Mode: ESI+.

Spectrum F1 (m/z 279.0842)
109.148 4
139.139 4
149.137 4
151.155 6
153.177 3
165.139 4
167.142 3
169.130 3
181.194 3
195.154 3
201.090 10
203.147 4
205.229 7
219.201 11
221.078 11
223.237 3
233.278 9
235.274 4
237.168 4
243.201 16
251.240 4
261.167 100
Ion formula probably C18H15OS+. This scan alone may not settle the call. Elutes at 267 s.

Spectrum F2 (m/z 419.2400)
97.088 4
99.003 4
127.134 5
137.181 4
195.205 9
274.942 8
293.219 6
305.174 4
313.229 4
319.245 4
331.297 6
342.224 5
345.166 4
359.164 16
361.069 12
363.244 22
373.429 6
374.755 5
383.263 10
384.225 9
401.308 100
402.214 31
Losses from the precursor: NH3 to 402.214, HCl to 383.263. Elutes at 705 s.

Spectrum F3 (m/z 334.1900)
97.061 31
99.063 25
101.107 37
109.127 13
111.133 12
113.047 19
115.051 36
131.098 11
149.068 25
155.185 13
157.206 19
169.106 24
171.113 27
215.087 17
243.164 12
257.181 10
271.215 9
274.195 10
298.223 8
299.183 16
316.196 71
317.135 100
Fragments with one fitting formula: 171.113 C8H15N2O2+, 101.107 C5H13N2+. Elutes at 626 s.

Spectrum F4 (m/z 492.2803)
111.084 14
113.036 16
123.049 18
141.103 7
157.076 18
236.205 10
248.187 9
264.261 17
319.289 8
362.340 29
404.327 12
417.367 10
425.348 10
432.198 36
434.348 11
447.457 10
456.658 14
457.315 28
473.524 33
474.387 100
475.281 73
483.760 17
Fragments with one fitting formula: 157.076 C10H9N2+, 141.103 C7H13N2O+. Elutes at 727 s.

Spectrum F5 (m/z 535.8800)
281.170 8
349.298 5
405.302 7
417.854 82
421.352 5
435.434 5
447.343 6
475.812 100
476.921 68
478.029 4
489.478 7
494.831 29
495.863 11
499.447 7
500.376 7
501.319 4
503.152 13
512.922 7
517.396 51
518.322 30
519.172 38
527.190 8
Reads as inorganic or metal-containing ion. This scan alone may not settle the call. Elutes at 622 s.

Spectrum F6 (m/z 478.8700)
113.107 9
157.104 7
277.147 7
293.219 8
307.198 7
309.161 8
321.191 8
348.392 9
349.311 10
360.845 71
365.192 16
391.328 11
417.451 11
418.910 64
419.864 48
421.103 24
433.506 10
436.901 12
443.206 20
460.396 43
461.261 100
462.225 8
Reads as inorganic or metal-containing ion. This scan alone may not settle the call. Elutes at 801 s.

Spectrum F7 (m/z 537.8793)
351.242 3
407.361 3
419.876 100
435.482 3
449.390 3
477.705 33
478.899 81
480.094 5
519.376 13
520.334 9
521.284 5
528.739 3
Reads as inorganic or metal-containing ion. This scan alone may not settle the call. Elutes at 475 s.

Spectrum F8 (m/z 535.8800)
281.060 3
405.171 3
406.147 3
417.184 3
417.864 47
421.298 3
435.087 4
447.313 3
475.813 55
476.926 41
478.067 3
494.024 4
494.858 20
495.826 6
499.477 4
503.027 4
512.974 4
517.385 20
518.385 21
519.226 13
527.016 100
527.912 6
Reads as inorganic or metal-containing ion. This scan alone may not settle the call. Elutes at 545 s.

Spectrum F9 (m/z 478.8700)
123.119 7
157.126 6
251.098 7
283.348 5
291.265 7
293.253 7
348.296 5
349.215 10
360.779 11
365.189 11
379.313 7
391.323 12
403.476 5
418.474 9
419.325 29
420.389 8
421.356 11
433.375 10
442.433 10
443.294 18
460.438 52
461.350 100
Reads as inorganic or metal-containing ion. This scan alone may not settle the call. Elutes at 531 s.

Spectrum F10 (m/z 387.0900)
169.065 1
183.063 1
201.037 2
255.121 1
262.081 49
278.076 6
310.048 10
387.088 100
Candidate ion formulas, none certain: C20H19O6S+ 0.37. Elutes at 174 s.

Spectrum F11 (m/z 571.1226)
123.042 1
184.034 3 C12H8S+•
185.042 1 C12H9S+
200.030 2
214.999 1 C12H7S2+
215.128 7
230.993 2 C12H7OS2+
260.066 5 C18H12S+•
261.074 2 C18H13S+
262.081 13 C18H14S+•
265.068 1 C17H13OS+
293.045 13 C18H13S2+
309.040 27 C18H13OS2+
311.295 7
312.298 1
445.108 4 C30H21S2+
446.116 9 C30H22S2+•
462.111 4 C30H22OS2+•
476.073 4 C30H20S3+•
493.076 3 C30H21OS3+ (C6H6 lost)
554.120 25 C36H26S3+•
571.122 100 C36H27OS3+ precursor
Ion formula probably C36H27OS3+. Elutes at 562 s.
Chance of each structure for C36H26OS3 [M+H]+: 15% O=S(c1ccc(-c2ccc(Sc3ccccc3)cc2)cc1)c1ccc(-c2ccc(Sc3ccccc3)cc2)cc1 (in silico); 85% something else

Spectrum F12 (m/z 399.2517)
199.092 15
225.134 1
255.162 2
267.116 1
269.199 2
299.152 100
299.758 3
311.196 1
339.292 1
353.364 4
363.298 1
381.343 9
The ion is C18H40O7P+. This scan alone may not settle the call. Much of the strong signal is not assigned to this ion. Elutes at 617 s.

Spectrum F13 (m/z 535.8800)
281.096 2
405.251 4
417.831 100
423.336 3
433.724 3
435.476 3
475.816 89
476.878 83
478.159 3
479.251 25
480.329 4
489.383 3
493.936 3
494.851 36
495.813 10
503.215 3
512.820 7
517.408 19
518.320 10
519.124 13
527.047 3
Reads as inorganic or metal-containing ion. This scan alone may not settle the call. Elutes at 810 s.

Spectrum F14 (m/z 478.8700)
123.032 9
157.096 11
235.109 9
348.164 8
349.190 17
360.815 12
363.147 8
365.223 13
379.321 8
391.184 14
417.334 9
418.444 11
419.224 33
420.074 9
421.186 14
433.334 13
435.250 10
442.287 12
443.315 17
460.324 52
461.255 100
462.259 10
Reads as inorganic or metal-containing ion. This scan alone may not settle the call. Elutes at 622 s.

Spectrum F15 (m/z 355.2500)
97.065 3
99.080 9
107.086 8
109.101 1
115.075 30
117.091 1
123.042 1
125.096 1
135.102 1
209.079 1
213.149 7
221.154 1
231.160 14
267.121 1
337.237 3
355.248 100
Fragments with one fitting formula: 115.075 C6H11O2+, 107.086 C8H11+, 99.080 C6H11O+, 97.065 C6H9O+. Elutes at 209 s.

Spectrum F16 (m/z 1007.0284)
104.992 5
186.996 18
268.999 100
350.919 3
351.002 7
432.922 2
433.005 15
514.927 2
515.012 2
Reads as salt cluster ion (C24H36O24Na13+). Elutes at 159 s.

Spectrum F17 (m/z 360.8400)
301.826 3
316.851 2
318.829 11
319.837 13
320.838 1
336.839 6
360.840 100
Reads as inorganic or metal-containing ion. Elutes at 527 s.

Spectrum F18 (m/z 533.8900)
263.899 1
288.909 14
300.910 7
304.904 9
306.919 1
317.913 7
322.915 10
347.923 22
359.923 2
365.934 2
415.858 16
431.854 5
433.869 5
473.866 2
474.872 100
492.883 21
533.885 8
Reads as inorganic or metal-containing ion. Elutes at 193 s.

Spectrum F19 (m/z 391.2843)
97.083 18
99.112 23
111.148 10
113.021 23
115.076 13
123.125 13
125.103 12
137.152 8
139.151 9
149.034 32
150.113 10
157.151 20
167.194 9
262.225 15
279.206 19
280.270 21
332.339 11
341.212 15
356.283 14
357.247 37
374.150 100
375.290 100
Ion formula probably C24H39O4+. Elutes at 606 s.

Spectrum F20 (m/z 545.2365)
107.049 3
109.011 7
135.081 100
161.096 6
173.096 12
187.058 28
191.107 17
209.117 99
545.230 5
Fragments with one fitting formula: 135.081 C9H11O+. Candidate ion formulas, none certain: C27H38NaO10+ 0.13. Elutes at 182 s.

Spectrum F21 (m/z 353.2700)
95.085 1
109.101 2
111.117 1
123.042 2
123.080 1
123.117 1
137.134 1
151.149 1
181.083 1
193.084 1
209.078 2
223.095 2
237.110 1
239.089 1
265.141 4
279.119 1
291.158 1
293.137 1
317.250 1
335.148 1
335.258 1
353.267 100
Losses from the precursor: 2 H2O to 317.250. Fragments with one fitting formula: 151.149 C11H19+, 123.117 C9H15+, 123.080 C8H11O+, 111.117 C8H15+, 109.101 C8H13+, 95.085 C7H11+. Elutes at 585 s.

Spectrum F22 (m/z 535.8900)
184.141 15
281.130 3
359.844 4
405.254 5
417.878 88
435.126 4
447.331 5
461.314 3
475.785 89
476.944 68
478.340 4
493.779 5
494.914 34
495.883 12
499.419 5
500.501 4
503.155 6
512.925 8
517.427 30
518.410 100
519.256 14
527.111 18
Reads as inorganic or metal-containing ion. This scan alone may not settle the call. Elutes at 520 s.

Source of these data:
MS platform: LTQ Velos ETD
Study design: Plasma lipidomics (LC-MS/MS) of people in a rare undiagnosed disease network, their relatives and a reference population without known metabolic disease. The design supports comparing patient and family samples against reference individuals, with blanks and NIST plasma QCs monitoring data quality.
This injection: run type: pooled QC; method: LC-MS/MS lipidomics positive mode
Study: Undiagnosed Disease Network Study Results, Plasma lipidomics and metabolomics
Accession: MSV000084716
